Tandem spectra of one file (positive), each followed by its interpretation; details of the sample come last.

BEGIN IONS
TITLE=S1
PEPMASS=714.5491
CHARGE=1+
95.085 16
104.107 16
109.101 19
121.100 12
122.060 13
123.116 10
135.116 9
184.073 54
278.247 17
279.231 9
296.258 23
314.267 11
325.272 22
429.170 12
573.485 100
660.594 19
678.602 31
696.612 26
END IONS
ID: Small ions: 135.116 C10H15+, 123.116 C9H15+, 122.060 C7H8NO+, 121.100 C9H13+, 109.101 C8H13+, 104.107 C5H14NO+, 95.085 C7H11+. Retention time: 18.0 min.

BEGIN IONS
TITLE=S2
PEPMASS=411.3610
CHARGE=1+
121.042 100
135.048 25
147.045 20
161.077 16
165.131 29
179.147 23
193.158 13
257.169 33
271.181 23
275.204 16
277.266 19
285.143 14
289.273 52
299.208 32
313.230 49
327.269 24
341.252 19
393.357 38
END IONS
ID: Composition C29H47O+; not identified further. This scan alone may not settle the call. Much of the strong signal is not assigned to this ion. Retention time: 18.1 min.

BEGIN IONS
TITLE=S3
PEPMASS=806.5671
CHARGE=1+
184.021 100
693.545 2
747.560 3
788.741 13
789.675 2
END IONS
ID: Best ion formula, uncertain: C46H81NO8P+. This scan alone may not settle the call. Retention time: 18.1 min.

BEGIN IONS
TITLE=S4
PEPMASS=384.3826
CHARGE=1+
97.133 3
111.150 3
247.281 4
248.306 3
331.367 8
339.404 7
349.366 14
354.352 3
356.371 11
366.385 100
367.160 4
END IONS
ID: Best ion formula, uncertain: C24H50NO2+. Much of the strong signal is not assigned to this ion. Retention time: 18.1 min.

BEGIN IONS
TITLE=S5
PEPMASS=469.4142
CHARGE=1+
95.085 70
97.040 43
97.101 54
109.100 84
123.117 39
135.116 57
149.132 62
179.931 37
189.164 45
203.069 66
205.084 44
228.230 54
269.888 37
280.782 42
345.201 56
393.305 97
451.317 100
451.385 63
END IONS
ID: Composition C31H53N2O+; not identified further. This scan alone may not settle the call. Retention time: 18.1 min.

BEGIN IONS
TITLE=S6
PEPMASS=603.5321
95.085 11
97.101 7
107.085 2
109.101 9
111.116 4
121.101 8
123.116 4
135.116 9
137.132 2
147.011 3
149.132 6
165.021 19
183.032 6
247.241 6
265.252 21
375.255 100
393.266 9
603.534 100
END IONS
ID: Best ion formula, uncertain: C39H71O4+. Retention time: 18.1 min.

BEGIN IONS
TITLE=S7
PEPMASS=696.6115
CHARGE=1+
95.085 10 C7H11+
109.101 10 C8H13+
121.101 9 C9H13+
135.116 9 C10H15+
250.252 9 C17H32N+
252.268 14 C17H34N+
262.252 100 C18H32N+
264.268 41 C18H34N+
265.252 26 C18H33O+
280.262 12 C18H34NO+
282.278 71 C18H36NO+
300.289 46 C18H38NO2+
333.314 9 C23H41O+
351.325 79 C23H43O2+
420.346 11
642.580 9 C42H76NO3+ (loss of 3 H2O)
660.591 71 C42H78NO4+ (loss of 2 H2O)
678.601 72 C42H80NO5+ (loss of H2O)
END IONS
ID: A weak lead: Cer 42:2;O5, C42H81NO6, [M+H]+. Retention time: 18.1 min.

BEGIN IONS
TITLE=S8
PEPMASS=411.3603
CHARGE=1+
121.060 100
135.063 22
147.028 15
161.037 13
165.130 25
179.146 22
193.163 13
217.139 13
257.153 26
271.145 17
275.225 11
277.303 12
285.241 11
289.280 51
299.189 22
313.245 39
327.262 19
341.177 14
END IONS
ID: Composition C29H47O+; not identified further. This scan alone may not settle the call. Much of the strong signal is not assigned to this ion. Retention time: 18.2 min.

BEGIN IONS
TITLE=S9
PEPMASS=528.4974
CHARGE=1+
95.085 3
109.101 2
244.227 4
252.268 15 C17H34N+
256.263 2
258.242 10 C15H32NO2+
266.284 6 C18H36N+
270.279 21 C17H36NO+
283.263 96 C18H35O2+
284.294 8 C18H38NO+
492.476 11 C32H62NO2+ (loss of 2 H2O)
510.487 100 C32H64NO3+ (loss of H2O)
528.499 13 C32H66NO4+ (precursor)
END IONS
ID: A weak lead: Cer 32:0;O3, C32H65NO4, [M+H]+. Retention time: 18.3 min.

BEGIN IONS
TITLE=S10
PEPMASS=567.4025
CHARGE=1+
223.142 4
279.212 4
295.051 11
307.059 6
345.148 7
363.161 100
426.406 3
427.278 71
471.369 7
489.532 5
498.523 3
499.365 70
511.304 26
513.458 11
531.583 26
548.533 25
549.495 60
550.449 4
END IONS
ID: Composition C36H55O5+; not identified further. This scan alone may not settle the call. Much of the strong signal is not assigned to this ion. Retention time: 18.3 min.

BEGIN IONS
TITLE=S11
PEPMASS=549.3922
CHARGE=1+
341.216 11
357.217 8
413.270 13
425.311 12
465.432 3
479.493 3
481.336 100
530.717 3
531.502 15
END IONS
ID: Best ion formula, uncertain: C36H53O4+. This scan alone may not settle the call. Much of the strong signal is not assigned to this ion. Retention time: 18.3 min.

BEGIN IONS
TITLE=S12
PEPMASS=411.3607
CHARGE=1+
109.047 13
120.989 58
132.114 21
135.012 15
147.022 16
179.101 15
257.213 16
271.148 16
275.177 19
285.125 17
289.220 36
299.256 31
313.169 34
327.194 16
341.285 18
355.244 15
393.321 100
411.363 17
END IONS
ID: Composition C29H47O+; not identified further. This scan alone may not settle the call. Much of the strong signal is not assigned to this ion. Retention time: 18.4 min.

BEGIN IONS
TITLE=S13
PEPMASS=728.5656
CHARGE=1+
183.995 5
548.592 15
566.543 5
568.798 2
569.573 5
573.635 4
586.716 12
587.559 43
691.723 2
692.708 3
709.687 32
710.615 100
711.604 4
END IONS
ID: Best ion formula, uncertain: C41H78NO9+. This scan alone may not settle the call. Much of the strong signal is not assigned to this ion. Retention time: 18.5 min.

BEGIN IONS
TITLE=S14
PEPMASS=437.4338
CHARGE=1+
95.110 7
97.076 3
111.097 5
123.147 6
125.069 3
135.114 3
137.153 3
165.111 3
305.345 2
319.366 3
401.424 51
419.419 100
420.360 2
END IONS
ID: Composition C29H57O2+; not identified further. This scan alone may not settle the call. Retention time: 18.5 min.

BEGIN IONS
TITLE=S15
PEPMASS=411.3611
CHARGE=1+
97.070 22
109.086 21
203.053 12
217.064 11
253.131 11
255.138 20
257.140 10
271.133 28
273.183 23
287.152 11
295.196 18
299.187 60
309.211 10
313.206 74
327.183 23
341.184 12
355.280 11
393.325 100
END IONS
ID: Composition C29H47O+; not identified further. This scan alone may not settle the call. Much of the strong signal is not assigned to this ion. Retention time: 18.6 min.

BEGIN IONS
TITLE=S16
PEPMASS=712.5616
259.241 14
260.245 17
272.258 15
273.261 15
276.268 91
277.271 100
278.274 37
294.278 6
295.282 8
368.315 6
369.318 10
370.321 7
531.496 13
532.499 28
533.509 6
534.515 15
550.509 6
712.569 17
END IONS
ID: Composition C41H76NO8+; not identified further. Likely class: Sphingolipids. What was isolated is the M+2 isotope of that ion. Retention time: 18.6 min.

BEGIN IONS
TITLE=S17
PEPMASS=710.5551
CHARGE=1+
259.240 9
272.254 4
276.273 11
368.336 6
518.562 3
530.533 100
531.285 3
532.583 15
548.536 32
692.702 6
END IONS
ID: Best ion formula, uncertain: C41H76NO8+. This scan alone may not settle the call. Retention time: 18.6 min.

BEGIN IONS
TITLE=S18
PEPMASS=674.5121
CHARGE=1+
95.085 5 C7H11+
97.101 16 C7H13+
98.984 4
109.101 5 C8H13+
111.116 10 C8H15+
123.117 4
136.062 33
150.077 77
155.010 3
165.091 5 C10H13O2+
173.021 17 C3H10O6P+
237.221 5 C16H29O+
279.268 4 C19H35O+
280.263 22 C18H34NO+
295.262 3
395.255 12 C19H40O6P+
533.492 100 C35H65O3+
656.476 8
END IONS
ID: Likely formula C37H72NO7P ([M+H]+, ion C37H73NO7P+). Likely class: Glycerophospholipids. Retention time: 18.7 min.

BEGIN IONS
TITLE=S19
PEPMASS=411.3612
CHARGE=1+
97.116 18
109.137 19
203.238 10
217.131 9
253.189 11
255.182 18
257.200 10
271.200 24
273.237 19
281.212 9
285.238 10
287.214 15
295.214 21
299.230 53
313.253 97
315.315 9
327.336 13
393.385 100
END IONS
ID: Composition C29H47O+; not identified further. This scan alone may not settle the call. Much of the strong signal is not assigned to this ion. Retention time: 18.7 min.

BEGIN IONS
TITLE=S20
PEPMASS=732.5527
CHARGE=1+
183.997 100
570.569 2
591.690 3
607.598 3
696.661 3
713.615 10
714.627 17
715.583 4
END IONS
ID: Best ion formula, uncertain: C40H79NO8P+. This scan alone may not settle the call. Much of the strong signal is not assigned to this ion. Retention time: 18.7 min.

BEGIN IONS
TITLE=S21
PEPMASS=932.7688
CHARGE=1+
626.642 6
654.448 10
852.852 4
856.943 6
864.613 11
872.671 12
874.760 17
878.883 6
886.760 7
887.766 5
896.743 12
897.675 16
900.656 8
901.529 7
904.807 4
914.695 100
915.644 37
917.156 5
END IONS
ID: Best ion formula, uncertain: C60H102NO6+. Much of the strong signal is not assigned to this ion. Retention time: 18.8 min.

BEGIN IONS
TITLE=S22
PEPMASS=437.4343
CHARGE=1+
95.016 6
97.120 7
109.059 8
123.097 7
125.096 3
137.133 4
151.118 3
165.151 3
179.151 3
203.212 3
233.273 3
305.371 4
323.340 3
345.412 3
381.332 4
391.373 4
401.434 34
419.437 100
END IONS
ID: Composition C29H57O2+; not identified further. This scan alone may not settle the call. Retention time: 18.8 min.

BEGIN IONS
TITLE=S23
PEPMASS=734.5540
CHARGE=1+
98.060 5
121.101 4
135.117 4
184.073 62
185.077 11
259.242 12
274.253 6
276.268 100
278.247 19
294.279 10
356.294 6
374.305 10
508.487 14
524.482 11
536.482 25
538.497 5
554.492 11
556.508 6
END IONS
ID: Losses from the precursor: C6H12O6 to 554.492. Small ions: 98.060 C5H8NO+. Retention time: 18.8 min.

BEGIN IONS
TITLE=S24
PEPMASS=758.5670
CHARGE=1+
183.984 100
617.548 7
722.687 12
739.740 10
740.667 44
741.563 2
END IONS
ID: Best ion formula, uncertain: C42H81NO8P+. This scan alone may not settle the call. Much of the strong signal is not assigned to this ion. Retention time: 18.8 min.

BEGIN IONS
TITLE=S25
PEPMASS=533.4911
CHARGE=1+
93.069 4 C7H9+
95.085 24 C7H11+
97.101 100 C7H13+
107.085 4
109.101 22 C8H13+
111.116 45 C8H15+
121.101 12 C9H13+
123.116 14 C9H15+
125.132 10 C9H17+
135.116 11 C10H15+
137.132 7 C10H17+
149.132 7 C11H17+
163.147 5 C12H19+
177.163 4 C13H21+
219.209 4 C16H27+
237.221 8 C16H29O+
514.500 9
515.503 16
END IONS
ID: Best ion formula, uncertain: C35H65O3+. Retention time: 18.9 min.

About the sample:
Source given for the study: soil microbial community
Mass spectrometer: LTQ Orbitrap Velos Pro
Method: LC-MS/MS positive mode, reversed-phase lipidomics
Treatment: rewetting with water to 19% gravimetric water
Material: arid grassland soil
Time: 30 min after wet-up
Study: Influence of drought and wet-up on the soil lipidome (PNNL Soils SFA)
Tags: soil lipidomics, drought, wet-up
